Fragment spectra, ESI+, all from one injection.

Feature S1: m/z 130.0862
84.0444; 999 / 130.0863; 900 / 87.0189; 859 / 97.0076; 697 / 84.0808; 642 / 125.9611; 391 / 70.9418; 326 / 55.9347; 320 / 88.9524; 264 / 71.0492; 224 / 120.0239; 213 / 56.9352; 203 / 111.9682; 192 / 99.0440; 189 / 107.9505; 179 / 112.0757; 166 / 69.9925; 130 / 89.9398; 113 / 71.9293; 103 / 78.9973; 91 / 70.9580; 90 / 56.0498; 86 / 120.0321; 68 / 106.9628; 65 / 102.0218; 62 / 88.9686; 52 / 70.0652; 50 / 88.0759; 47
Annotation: Ion formula C6H12NO2+; adduct and structure open. tR 422 s.

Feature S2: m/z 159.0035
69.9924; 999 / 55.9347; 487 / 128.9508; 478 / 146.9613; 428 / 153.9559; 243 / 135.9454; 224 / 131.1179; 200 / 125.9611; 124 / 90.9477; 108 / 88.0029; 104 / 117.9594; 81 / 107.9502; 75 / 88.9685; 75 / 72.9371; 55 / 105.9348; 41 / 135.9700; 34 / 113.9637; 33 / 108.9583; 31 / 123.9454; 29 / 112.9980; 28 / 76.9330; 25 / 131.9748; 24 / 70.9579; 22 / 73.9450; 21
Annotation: Ion formula C4H3N2O5+; adduct and structure open. Possibly formed in the source. Much of the strong signal is not assigned to this ion. tR 429 s.

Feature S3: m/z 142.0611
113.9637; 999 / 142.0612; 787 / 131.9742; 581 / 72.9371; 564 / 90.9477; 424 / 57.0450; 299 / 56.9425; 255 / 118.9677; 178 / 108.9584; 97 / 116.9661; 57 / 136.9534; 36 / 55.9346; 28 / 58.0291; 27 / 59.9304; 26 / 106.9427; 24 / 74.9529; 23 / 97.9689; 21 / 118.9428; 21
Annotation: Reads as inorganic or metal-containing ion. tR 421 s.

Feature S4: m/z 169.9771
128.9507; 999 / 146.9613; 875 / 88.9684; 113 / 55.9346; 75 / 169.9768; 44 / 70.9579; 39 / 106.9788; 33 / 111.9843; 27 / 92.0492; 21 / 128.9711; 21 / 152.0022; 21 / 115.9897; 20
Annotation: Reads as inorganic or metal-containing ion. tR 420 s.

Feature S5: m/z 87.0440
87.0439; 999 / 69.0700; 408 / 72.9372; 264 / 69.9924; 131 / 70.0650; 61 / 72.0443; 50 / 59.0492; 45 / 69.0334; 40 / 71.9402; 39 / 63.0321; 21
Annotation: Neutral losses: CO to 59.0492. By mass alone: 69.0334 C4H5O+, 59.0492 C3H7O+. Formula: undetermined. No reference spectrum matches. tR 423 s.

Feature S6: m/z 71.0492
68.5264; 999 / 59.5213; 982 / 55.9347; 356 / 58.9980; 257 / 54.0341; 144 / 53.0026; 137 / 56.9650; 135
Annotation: Best ion formula, uncertain: C4H7O+. A better scan would help confirm this. tR 426 s.

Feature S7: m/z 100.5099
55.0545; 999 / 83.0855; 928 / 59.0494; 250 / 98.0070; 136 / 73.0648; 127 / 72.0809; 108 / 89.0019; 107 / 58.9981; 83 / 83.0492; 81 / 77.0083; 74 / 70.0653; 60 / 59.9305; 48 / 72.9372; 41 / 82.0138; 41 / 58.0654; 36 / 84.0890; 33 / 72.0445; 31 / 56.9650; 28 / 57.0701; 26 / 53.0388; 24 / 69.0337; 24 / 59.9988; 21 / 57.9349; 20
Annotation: Formula: undetermined. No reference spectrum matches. tR 428 s.

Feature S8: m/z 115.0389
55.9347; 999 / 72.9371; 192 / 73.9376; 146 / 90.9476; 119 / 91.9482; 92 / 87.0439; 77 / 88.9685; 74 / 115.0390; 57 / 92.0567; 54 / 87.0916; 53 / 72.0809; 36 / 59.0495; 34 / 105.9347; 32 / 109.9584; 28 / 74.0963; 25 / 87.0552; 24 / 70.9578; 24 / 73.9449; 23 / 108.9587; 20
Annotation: Ion formula C5H7O3+; adduct and structure open. A better scan would help confirm this. Much of the strong signal is not assigned to this ion. tR 423 s.

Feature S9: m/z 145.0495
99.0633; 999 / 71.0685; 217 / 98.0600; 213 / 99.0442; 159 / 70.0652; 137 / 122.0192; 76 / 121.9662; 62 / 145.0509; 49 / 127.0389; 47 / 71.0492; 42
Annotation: Neutral losses: CH2O2 to 99.0442. By mass alone: 99.0442 C5H7O2+. Formula: undetermined. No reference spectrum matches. tR 427 s.

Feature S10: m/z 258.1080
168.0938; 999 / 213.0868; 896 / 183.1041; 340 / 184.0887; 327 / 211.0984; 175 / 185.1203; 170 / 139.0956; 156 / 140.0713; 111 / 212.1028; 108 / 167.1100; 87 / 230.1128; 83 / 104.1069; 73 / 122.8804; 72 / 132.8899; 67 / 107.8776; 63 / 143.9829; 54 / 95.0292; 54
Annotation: Neutral losses: CH3NO to 213.0868, CH2O2 to 212.1028. By mass alone: 104.1069 C5H14NO+. Formula: undetermined. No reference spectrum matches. tR 431 s.

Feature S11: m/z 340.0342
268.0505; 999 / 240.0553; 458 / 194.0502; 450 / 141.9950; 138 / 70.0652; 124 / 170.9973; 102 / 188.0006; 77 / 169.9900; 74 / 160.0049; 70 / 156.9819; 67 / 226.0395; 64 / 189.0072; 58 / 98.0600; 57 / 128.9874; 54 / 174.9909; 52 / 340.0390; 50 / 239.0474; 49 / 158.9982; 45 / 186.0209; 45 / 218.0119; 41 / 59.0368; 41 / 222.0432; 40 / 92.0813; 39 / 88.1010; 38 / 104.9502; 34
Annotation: Probably not a sample metabolite as such: iron adduct ion, FeC12H16N2O6+. tR 430 s.

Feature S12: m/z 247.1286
118.0862; 999 <C5H12NO2+> / 72.0808; 786 <C4H10N+> / 247.1287; 285 <C10H19N2O5+ (precursor)> / 184.0968; 250 <C9H14NO3+> / 230.1023; 233 <C10H16NO5+> / 158.0600; 228 <C10H8NO+> / 202.0497; 220 / 84.0444; 202 <C4H6NO+> / 130.0500; 190 <C5H8NO3+> / 173.0710; 89 / 174.0547; 62 / 201.0660; 47 / 175.0862; 39 / 219.0763; 31 / 130.0649; 31 / 156.1017; 29 / 132.0446; 24 / 229.1175; 22 / 55.0546; 21
Annotation: [M+H]+ of C10H18N2O5; best candidate, uncertain: gamma-glutamylvaline, CC(C)C(NC(=O)CCC(N)C(=O)O)C(=O)O. tR 432 s.
Chance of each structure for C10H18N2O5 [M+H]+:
gamma-glutamylvaline, CC(C)C(NC(=O)CCC(N)C(=O)O)C(=O)O 68%
2-amino-5-[[(1S)-1-carboxybutyl]amino]-5-oxopentanoic acid, CCCC(NC(=O)CCC(N)C(=O)O)C(=O)O 4%
none of these 28%

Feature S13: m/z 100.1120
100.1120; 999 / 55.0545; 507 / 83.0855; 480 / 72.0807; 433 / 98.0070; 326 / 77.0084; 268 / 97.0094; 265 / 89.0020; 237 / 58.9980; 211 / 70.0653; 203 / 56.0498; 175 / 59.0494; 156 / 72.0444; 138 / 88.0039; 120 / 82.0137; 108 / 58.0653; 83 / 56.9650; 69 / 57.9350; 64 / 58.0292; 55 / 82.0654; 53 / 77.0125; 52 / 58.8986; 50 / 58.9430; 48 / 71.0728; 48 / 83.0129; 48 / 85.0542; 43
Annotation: C6H14N+; most likely C6H13N as [M+H]+. No structure assigned. tR 431 s.

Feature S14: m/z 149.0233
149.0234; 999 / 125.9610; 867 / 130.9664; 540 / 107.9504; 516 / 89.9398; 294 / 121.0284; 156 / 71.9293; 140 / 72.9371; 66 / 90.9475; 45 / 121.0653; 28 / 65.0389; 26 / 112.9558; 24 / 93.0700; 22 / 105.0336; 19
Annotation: Reads as inorganic or metal-containing ion. tR 421 s.

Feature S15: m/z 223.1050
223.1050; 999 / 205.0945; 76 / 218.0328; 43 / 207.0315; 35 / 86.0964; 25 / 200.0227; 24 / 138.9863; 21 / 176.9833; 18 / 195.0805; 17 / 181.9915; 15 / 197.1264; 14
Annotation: Best ion formula, uncertain: C9H16N2NaO3+. tR 425 s.

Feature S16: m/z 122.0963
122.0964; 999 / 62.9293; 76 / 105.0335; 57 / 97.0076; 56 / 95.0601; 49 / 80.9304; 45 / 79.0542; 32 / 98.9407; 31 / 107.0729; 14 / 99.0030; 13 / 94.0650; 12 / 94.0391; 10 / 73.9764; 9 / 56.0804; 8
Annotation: Ion formula C8H12N+; adduct and structure open. A better scan would help confirm this. tR 433 s.

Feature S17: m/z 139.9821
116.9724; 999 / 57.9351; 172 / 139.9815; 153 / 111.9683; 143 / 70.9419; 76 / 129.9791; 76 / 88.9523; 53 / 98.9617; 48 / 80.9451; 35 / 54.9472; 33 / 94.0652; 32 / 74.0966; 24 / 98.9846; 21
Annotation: Reads as inorganic or metal-containing ion. tR 432 s.

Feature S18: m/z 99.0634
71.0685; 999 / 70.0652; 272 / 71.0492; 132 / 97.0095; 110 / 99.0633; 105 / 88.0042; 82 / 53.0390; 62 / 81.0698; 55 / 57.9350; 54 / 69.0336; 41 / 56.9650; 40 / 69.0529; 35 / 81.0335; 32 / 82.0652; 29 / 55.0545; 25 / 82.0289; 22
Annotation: Best ion formula, uncertain: C5H8NO+. What was isolated is the M+1 isotope of that ion. tR 429 s.

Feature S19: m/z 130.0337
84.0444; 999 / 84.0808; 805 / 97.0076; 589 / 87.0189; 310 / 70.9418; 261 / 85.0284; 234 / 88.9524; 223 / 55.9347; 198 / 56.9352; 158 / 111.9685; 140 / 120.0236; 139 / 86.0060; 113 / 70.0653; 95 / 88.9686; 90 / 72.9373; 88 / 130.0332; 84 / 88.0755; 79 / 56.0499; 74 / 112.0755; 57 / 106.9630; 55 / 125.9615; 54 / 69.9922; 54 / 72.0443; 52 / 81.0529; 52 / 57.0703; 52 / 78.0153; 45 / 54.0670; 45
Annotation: By mass alone: 84.0444 C4H6NO+, 72.0443 C3H6NO+, 70.0653 C4H8N+, 56.0499 C3H6N+. Commonly read as 84.0444 (glutamate or glutamine fragment), though other structures fit. Formula: undetermined. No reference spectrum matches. tR 428 s.

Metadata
Sample origin: Homo sapiens
This injection: material: plasma; method: LC-MS/MS positive, data-dependent MS2 setting IE1
Dataset: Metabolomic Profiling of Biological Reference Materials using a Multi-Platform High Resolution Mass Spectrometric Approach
